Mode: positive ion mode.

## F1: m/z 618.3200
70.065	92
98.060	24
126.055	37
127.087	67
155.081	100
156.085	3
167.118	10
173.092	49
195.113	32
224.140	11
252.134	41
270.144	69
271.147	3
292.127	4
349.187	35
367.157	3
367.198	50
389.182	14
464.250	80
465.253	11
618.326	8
Small ions: 173.092 C7H13N2O3+, 167.118 C9H15N2O+, 155.081 C7H11N2O2+, 127.087 C6H11N2O+, 126.055 C6H8NO2+, 98.060 C5H8NO+, 70.065 C4H8N+. Eluted at 42 s.

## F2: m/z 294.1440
70.065	17	C4H8N+
83.060	72	C4H7N2+
84.044	55	C4H6NO+
84.081	4
101.071	13	C4H9N2O+
116.071	4
120.081	100	C8H10N+
121.084	4
127.086	3
129.066	4	C5H9N2O2+
129.102	4	C6H13N2O+
166.086	83	C9H12NO2+
167.090	4
186.091	10	C12H12NO+
230.129	12	C13H16N3O+ (CH2O2 + H2O lost)
231.113	50	C13H15N2O2+ (CH5NO2 lost)
232.096	4	C13H14NO3+ (CH6N2O lost)
259.107	3
276.134	92	C14H18N3O3+ (H2O lost)
277.115	32
Tentatively Gln-Phe, NC(=O)CCC(N)C(=O)NC(Cc1ccccc1)C(=O)O or a related isomer (C14H19N3O4, [M+H]+). Eluted at 46 s.
Chance of each structure for C14H19N3O4 [M+H]+: Gln-Phe, NC(=O)CCC(N)C(=O)NC(Cc1ccccc1)C(=O)O (0.69); other (0.31)

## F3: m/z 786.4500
70.065	100	C4H8N+
98.060	77	C5H8NO+
126.055	93	C6H8NO2+
129.102	72	C6H13N2O+
155.081	9	C7H11N2O2+
167.118	9	C9H15N2O+
186.124	28	C8H16N3O2+
195.113	44	C10H15N2O2+
224.961	7
283.176	50
306.151	7
380.229	46
435.666	7
477.287	13	C28H37N4O3+
495.291	27
515.854	7
592.344	39	C28H46N7O7+
786.454	14	C38H60N9O9+ (precursor)
Tentative composition C38H60N9O9+. Eluted at 48 s.

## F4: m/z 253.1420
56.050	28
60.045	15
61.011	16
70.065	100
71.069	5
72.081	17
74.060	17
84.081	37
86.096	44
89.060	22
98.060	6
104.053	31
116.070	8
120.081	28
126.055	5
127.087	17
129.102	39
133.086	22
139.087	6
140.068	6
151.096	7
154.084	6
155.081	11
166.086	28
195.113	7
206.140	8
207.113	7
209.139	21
Small ions: 151.096 C6H15O4+, 133.086 C6H13O3+, 129.102 C6H13N2O+, 120.081 C8H10N+, 116.070 C5H10NO2+, 89.060 C4H9O2+, 86.096 C5H12N+, 84.081 C5H10N+, 74.060 C3H8NO+, 72.081 C4H10N+, 70.065 C4H8N+, 60.045 C2H6NO+, 56.050 C3H6N+. Eluted at 48 s.

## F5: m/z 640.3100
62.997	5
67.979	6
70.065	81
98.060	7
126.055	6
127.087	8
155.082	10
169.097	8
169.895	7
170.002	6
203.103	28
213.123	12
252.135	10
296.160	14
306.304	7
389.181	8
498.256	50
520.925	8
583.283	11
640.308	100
Small ions: 169.097 C8H13N2O2+, 155.082 C7H11N2O2+, 127.087 C6H11N2O+, 126.055 C6H8NO2+, 98.060 C5H8NO+, 70.065 C4H8N+. Eluted at 50 s.

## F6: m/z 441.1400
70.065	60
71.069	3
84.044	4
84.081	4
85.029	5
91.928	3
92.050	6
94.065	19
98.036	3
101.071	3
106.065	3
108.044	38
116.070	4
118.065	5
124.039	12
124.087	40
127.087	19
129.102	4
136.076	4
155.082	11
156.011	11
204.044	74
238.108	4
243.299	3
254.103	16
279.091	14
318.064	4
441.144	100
Small ions: 155.082 C7H11N2O2+, 136.076 C8H10NO+, 129.102 C6H13N2O+, 127.087 C6H11N2O+, 124.087 C6H10N3+, 124.039 C6H6NO2+, 118.065 C8H8N+, 116.070 C5H10NO2+, 108.044 C6H6NO+, 94.065 C6H8N+, 92.050 C6H6N+, 85.029 C4H5O2+, 84.081 C5H10N+, 84.044 C4H6NO+, 70.065 C4H8N+. Ranked ion formulas (unconfirmed): C21H21N4O7+ (score 0.39, explains 96%). Eluted at 51 s.

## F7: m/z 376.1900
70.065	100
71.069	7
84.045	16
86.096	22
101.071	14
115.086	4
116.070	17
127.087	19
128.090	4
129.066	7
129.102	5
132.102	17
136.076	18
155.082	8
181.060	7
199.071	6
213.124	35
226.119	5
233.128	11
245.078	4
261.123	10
Small ions: 155.082 C7H11N2O2+, 136.076 C8H10NO+, 132.102 C6H14NO2+, 129.102 C6H13N2O+, 129.066 C5H9N2O2+, 127.087 C6H11N2O+, 116.070 C5H10NO2+, 101.071 C4H9N2O+, 86.096 C5H12N+, 84.045 C4H6NO+, 70.065 C4H8N+. Ranked ion formulas (unconfirmed): C16H30N3O5S+ (score 0.48, explains 94%). Eluted at 51 s.

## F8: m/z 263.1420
69.070	5	C5H9+
70.065	17	C4H8N+
84.045	4
86.096	100	C5H12N+
104.053	4	C4H10NS+
150.058	14	C5H12NO2S+
235.085	4
263.142	4	C11H23N2O3S+ (precursor)
C11H23N2O3S+; most likely C11H22N2O3S as [M+H]+. No structure assigned. Eluted at 53 s.
Chance of each structure for C11H22N2O3S [M+H]+: Leu-met, CSCCC(NC(=O)C(N)CC(C)C)C(=O)O (0.17); H-Ile-Met-OH, CCC(C)C(N)C(=O)NC(CCSC)C(=O)O (0.07); other (0.76)

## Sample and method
Source: Homo sapiens
Mass spectrometer: Q Exactive
Preparation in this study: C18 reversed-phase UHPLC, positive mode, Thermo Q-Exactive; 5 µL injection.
This injection: time: waking; method: C18 reversed-phase, positive mode, Q Exactive
Data set: SEED - - part 1 Jan 2018
